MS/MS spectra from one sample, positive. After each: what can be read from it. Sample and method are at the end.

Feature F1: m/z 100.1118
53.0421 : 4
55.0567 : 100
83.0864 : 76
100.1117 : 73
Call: Tentative composition C6H14N+. A better scan would help confirm this. Observed at 0.1 min.

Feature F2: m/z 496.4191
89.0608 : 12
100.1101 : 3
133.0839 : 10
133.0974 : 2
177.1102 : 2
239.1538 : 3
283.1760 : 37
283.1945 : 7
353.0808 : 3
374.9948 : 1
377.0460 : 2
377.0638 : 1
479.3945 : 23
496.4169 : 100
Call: Neutral losses: NH3 to 479.3945. Fragments with one fitting formula: 89.0608 C4H9O2+. Observed at 0.2 min.

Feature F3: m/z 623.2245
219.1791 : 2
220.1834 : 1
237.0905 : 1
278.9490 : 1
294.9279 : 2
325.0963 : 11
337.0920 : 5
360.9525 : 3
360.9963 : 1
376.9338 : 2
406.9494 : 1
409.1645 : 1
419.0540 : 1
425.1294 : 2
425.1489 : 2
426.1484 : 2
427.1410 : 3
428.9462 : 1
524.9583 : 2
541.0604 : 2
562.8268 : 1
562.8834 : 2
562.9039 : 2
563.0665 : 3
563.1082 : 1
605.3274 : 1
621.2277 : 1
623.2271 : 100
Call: Candidate ion formulas, none certain: C23H40N2NaO16+ (56% of fragment height). Observed at 0.5 min.

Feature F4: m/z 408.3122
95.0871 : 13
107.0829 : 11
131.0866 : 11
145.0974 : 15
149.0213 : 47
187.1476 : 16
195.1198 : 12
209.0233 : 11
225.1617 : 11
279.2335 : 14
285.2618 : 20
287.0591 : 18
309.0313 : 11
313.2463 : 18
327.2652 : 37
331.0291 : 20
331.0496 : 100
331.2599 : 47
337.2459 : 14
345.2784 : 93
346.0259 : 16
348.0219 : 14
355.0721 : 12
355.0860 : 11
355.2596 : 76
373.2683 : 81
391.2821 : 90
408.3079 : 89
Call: Fragments with one fitting formula: 131.0866 C10H11+. Observed at 0.9 min.

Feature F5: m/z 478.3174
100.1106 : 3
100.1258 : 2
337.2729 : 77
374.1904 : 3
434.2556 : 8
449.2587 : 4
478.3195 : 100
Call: Candidate ion formulas, none certain: C27H44NO6+ (66% of fragment height). Observed at 1.3 min.

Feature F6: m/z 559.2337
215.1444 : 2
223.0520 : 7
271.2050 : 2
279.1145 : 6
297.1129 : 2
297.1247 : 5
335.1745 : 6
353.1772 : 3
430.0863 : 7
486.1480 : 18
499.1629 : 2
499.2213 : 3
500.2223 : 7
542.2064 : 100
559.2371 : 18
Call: Candidate ion formulas, none certain: C29H34F3N4O2S+ (89% of fragment height). Observed at 1.5 min.

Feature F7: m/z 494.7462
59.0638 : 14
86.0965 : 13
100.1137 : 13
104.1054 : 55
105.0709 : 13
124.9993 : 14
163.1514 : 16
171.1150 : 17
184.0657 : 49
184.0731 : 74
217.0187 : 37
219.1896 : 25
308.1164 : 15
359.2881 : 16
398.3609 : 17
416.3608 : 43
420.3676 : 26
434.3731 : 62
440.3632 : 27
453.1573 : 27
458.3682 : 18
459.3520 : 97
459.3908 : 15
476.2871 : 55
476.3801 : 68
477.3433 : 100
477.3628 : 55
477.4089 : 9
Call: Fragments with one fitting formula: 105.0709 C8H9+, 86.0965 C5H12N+. Observed at 1.5 min.

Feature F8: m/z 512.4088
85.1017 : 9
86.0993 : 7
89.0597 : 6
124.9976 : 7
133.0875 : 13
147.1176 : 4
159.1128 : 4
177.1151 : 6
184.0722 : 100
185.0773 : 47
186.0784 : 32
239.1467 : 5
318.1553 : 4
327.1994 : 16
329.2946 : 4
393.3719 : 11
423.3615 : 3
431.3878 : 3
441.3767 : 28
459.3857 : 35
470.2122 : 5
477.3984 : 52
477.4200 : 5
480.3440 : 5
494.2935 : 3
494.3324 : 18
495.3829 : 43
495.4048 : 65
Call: Neutral losses: NH3 to 495.3829. Fragments with one fitting formula: 89.0597 C4H9O2+, 85.1017 C6H13+. Observed at 1.8 min.

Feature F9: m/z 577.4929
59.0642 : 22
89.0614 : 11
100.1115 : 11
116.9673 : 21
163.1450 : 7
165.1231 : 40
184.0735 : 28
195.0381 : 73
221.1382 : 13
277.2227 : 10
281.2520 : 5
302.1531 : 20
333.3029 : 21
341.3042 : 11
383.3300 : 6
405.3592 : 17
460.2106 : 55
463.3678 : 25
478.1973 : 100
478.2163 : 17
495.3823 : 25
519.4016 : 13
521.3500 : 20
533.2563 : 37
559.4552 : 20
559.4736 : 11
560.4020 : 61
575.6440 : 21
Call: Fragments with one fitting formula: 165.1231 C6H17N2O3+, 100.1115 C6H14N+. Observed at 2.1 min.

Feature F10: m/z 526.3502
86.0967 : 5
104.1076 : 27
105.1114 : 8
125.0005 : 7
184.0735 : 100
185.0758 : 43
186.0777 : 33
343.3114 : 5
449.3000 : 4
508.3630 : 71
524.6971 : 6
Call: Ion C25H53NO8P+, likely [M+H]+ of C25H52NO8P; structure open. Observed at 2.5 min.

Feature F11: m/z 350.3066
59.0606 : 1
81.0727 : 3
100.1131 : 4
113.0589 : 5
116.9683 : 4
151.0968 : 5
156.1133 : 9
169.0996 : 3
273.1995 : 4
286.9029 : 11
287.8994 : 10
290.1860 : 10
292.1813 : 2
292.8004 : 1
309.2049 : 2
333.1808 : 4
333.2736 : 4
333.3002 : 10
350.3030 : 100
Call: Fragments with one fitting formula: 100.1131 C6H14N+, 59.0606 C2H7N2+. Observed at 2.6 min.

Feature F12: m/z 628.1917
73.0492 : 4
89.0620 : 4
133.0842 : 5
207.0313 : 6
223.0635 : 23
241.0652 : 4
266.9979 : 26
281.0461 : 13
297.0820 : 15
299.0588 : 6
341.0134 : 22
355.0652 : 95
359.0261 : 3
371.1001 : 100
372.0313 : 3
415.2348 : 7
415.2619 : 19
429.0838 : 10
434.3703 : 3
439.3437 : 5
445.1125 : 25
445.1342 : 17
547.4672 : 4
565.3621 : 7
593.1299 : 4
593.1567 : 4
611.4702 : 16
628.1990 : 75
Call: Likely siloxane background ion. Observed at 3.0 min.

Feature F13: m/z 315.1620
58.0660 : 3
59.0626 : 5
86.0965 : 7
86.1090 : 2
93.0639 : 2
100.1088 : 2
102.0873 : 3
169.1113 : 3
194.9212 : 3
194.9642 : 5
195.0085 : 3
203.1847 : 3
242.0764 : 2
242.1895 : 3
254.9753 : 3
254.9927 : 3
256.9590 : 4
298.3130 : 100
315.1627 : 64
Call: Tentative composition C19H24ClN2+. Some main peaks are unassigned, so the spectrum may be mixed. Observed at 3.7 min.

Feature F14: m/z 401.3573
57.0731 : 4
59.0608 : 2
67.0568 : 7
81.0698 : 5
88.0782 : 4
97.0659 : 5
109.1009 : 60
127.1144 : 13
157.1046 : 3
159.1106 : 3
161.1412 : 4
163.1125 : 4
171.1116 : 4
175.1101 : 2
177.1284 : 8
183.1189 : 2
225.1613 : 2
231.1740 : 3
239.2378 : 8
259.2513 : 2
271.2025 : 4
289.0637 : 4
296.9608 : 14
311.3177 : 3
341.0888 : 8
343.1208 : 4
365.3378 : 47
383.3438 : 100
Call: Neutral losses: 2 H2O to 365.3378. Fragments with one fitting formula: 109.1009 C8H13+. Observed at 3.7 min.

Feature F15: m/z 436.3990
57.0738 : 3
89.0587 : 3
113.0614 : 5
113.1334 : 5 = C8H17+
133.0886 : 5
149.0225 : 23
167.0331 : 5
177.1077 : 3
195.0354 : 6
195.0590 : 3
195.1183 : 7
242.1591 : 5
256.9655 : 4
279.1897 : 4
314.9821 : 3
315.9760 : 4
355.3256 : 8
375.3354 : 3
401.2368 : 6
418.3334 : 9
419.2996 : 10
419.3168 : 3
419.3725 : 100 = C24H51O5+ (NH3 lost)
436.3951 : 41 = precursor
Call: Ion C24H54NO5+, likely [M+NH4]+ of C24H50O5; structure open. A better scan would help confirm this. Observed at 3.8 min.
Chance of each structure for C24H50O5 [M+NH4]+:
- 2-[2-[2-(2-hexadecoxyethoxy)ethoxy]ethoxy]ethanol, CCCCCCCCCCCCCCCCOCCOCCOCCOCCO 0.39
- not listed 0.61

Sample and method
Sample origin: Homo sapiens
This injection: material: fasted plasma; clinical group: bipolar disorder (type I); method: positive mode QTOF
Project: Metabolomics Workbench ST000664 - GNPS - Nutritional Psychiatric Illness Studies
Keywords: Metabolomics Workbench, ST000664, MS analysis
